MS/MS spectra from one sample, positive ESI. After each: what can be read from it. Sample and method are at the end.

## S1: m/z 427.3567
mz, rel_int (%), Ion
69.070, 31, C5H9+
81.070, 19, C6H9+
83.086, 16, C6H11+
95.085, 27, C7H11+
107.085, 28, C8H11+
109.101, 27, C8H13+
119.086, 16, C9H11+
121.101, 35, 
123.117, 19, C9H15+
133.101, 15, C10H13+
135.117, 25, C10H15+
147.117, 23, C11H15+
149.132, 21, C11H17+
153.055, 100, 
159.117, 16, C12H15+
161.132, 23, C12H17+
409.348, 16, 
427.358, 16, precursor
-> Composition C29H47O2+; not identified further. Retention time: 7.5 min.

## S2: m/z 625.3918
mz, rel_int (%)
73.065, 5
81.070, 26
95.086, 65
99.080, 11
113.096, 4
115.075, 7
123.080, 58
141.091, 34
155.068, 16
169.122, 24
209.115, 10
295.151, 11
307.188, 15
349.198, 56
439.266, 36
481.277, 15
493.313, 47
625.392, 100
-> Small ions: 169.122 C10H17O2+, 141.091 C8H13O2+, 123.080 C8H11O+, 115.075 C6H11O2+, 113.096 C7H13O+, 99.080 C6H11O+, 95.086 C7H11+, 81.070 C6H9+, 73.065 C4H9O+. Tentative formulas, best first: C32H58NaO10+, score 0.33. Retention time: 7.6 min.

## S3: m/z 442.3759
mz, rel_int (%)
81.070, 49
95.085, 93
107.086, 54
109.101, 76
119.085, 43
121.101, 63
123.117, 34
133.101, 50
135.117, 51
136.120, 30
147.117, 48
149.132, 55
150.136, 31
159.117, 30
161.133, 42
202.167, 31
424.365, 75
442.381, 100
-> Composition C30H49O2+; not identified further. The selected precursor is its M+1 isotope peak. Retention time: 7.6 min.

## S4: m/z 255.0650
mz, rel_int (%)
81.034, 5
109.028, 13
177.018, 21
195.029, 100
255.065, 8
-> Tentative composition C15H11O4+. May be an in-source fragment. Much of the strong signal is not assigned to this ion. Retention time: 7.6 min.

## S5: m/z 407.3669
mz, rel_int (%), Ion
81.070, 31, C6H9+
95.085, 51, C7H11+
107.085, 23, C8H11+
109.101, 35, C8H13+
121.101, 24, 
123.117, 23, C9H15+
135.117, 23, C10H15+
145.101, 19, C11H13+
147.117, 18, C11H15+
149.132, 22, C11H17+
153.055, 84, 
159.117, 26, C12H15+
173.132, 24, C13H17+
189.164, 19, C14H21+
199.148, 23, C15H19+
201.164, 20, C15H21+
215.179, 20, C16H23+
407.368, 100, precursor
-> Composition C30H47+; not identified further. Retention time: 7.6 min.

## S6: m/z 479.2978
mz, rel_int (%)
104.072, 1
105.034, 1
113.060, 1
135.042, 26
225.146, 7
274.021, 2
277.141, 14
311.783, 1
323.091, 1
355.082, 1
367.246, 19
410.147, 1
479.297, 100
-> Tentative formulas, best first: C25H44NaO7+, score 0.54. The first would be C25H44O7 as [M+Na]+. Assuming C25H44NaO7+: fragments: 367.246 C19H36NaO5+, 277.141 C14H22NaO4+, 225.146 C11H22NaO3+, 135.042 C6H8NaO2+, 113.060 C6H9O2+, 105.034 C7H5O+. Retention time: 7.6 min.

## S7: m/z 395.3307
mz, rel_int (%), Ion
57.070, 9, C4H9+
69.070, 50, C5H9+
81.070, 5, C6H9+
83.086, 16, C6H11+
95.085, 4, C7H11+
105.033, 100, C7H5O+
125.132, 5, C9H17+
175.075, 5, 
211.148, 5, C16H19+
217.086, 31, 
219.102, 10, 
235.096, 4, 
251.179, 7, C19H23+
273.148, 7, 
293.226, 6, C22H29+
311.237, 6, C22H31O+
377.320, 7, C28H41+
395.330, 16, precursor
-> C28H43O+; most likely C28H42O as [M+H]+. No structure assigned. Retention time: 7.6 min.
Candidates, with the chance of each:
- CC(C)C(C)C=CC(C)C1CC=C2C3=C(CCC21C)C1(C)CCC(O)CC1=CC3 as [M+H]+ (50%)
- Cerevisterol, CC(C)C(C)C=CC(C)C1CCC2C3=CC(O)C4(O)CC(O)CCC4(C)C3CCC21C as [M+H-2H2O]+ (8%)
- Cc1c2c(cc3c1CCC1(C)C3CCC1C(C)C=CC(C)C(C)C)CC(O)CC2 as [M+H]+ (5%)
- other (37%)

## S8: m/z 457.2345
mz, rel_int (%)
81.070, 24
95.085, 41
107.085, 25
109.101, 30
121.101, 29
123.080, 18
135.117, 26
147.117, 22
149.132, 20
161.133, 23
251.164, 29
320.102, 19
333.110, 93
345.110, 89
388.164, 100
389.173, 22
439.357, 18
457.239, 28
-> Neutral losses: C5H8 to 389.173. Tentative formulas, best first: C23H38O7P+, score 0.62. Assuming C23H38O7P+: peaks explained: 389.173 C18H30O7P+, 345.110 C15H22O7P+, 333.110 C14H22O7P+, 251.164 C15H23O3+, 161.133 C12H17+, 149.132 C11H17+, 147.117 C11H15+, 135.117 C10H15+, 123.080 C8H11O+, 109.101 C8H13+, 107.085 C8H11+, 95.085 C7H11+, 81.070 C6H9+. Retention time: 7.6 min.

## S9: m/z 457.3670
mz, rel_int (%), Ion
81.070, 29, C6H9+
95.085, 56, C7H11+
107.085, 33, C8H11+
109.101, 38, C8H13+
119.085, 24, C9H11+
121.101, 35, 
133.101, 25, C10H13+
135.117, 32, C10H15+
147.117, 26, C11H15+
149.132, 24, C11H17+
161.132, 27, C12H17+
251.164, 29, C15H23O3+
333.109, 91, 
345.110, 87, 
388.164, 100, 
389.172, 24, 
439.357, 24, C30H47O2+
457.365, 55, precursor
-> Composition C30H49O3+; not identified further. Retention time: 7.6 min.

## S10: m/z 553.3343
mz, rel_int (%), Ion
81.070, 6, C6H9+
95.085, 9, C7H11+
99.080, 4, C6H11O+
111.041, 2, C4H8NaO2+
123.080, 8, C8H11O+
141.091, 7, C8H13O2+
163.073, 4, C8H12NaO2+
181.083, 6, C8H14NaO3+
251.126, 9, C12H20NaO4+
307.188, 11, C16H28NaO4+
321.167, 15, C16H26NaO5+
381.189, 2, 
395.240, 55, C20H36NaO6+
409.220, 10, C20H34NaO7+
465.282, 15, C24H42NaO7+
493.314, 2, 
553.334, 100, precursor
-> Tentative composition C28H50NaO9+. Another ion of the same compound would help confirm this. Retention time: 7.6 min.

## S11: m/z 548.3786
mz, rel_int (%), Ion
81.070, 34, C6H9+
82.074, 6, 
87.044, 10, C4H7O2+
95.086, 51, C7H11+
96.089, 7, 
99.081, 27, C6H11O+
100.084, 5, 
105.034, 7, C7H5O+
118.086, 15, 
123.080, 63, C8H11O+
124.084, 13, 
125.086, 5, 
141.091, 100, C8H13O2+
142.094, 15, 
159.102, 13, C8H15O3+
229.143, 5, C12H21O4+
368.215, 7, 
369.215, 5, 
-> Tentative composition C28H54NO9+. Retention time: 7.7 min.

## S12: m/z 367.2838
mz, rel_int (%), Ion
67.055, 15, C5H7+
69.070, 15, C5H9+
81.070, 35, C6H9+
83.086, 17, C6H11+
95.085, 44, C7H11+
97.101, 27, C7H13+
107.085, 18, C8H11+
109.101, 28, C8H13+
123.080, 14, C8H11O+
125.096, 35, C8H13O+
133.101, 17, C10H13+
147.117, 15, C11H15+
165.164, 37, C12H21+
189.164, 38, C14H21+
195.029, 60, 
207.174, 26, C14H23O+
255.065, 100, 
311.128, 95, 
-> Composition C22H39O4+; not identified further. A better scan would help confirm this. Retention time: 7.7 min.

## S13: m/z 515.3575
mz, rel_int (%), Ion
71.049, 44, C4H7O+
81.070, 17, C6H9+
83.086, 13, C6H11+
89.023, 41, C3H5O3+
95.049, 18, C6H7O+
95.085, 27, C7H11+
97.101, 21, C7H13+
105.033, 23, C7H5O+
109.101, 23, C8H13+
113.060, 94, C6H9O2+
125.096, 42, C8H13O+
131.070, 100, C6H11O3+
141.091, 30, C8H13O2+
143.107, 25, C8H15O2+
165.164, 18, C12H21+
183.174, 15, C12H23O+
189.163, 19, C14H21+
255.158, 19, C14H23O4+
-> C28H51O8+; most likely C28H50O8 as [M+H]+. No structure assigned. Retention time: 7.7 min.

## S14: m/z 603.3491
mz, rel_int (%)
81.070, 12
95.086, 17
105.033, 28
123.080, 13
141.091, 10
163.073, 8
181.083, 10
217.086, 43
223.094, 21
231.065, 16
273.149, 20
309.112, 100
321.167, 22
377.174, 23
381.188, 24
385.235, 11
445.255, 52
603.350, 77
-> Small ions: 141.091 C8H13O2+, 123.080 C8H11O+, 95.086 C7H11+, 81.070 C6H9+. Tentative formulas, best first: C32H52NaO9+, score 0.09. Retention time: 7.7 min.

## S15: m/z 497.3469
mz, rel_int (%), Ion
55.018, 7, C3H3O+
67.055, 9, C5H7+
71.049, 37, C4H7O+
81.070, 13, C6H9+
95.049, 20, C6H7O+
95.086, 18, C7H11+
97.101, 6, C7H13+
99.080, 32, C6H11O+
113.060, 100, C6H9O2+
123.080, 12, C8H11O+
125.096, 38, C8H13O+
131.070, 6, C6H11O3+
141.091, 83, C8H13O2+
143.107, 21, C8H15O2+
169.122, 6, C10H17O2+
181.047, 12, 
255.159, 49, C14H23O4+
283.190, 17, C16H27O4+
-> Tentative composition C28H49O7+. Retention time: 7.7 min.

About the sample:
Source given for the study: environmental samples
Mass spectrometer: Q Exactive
Study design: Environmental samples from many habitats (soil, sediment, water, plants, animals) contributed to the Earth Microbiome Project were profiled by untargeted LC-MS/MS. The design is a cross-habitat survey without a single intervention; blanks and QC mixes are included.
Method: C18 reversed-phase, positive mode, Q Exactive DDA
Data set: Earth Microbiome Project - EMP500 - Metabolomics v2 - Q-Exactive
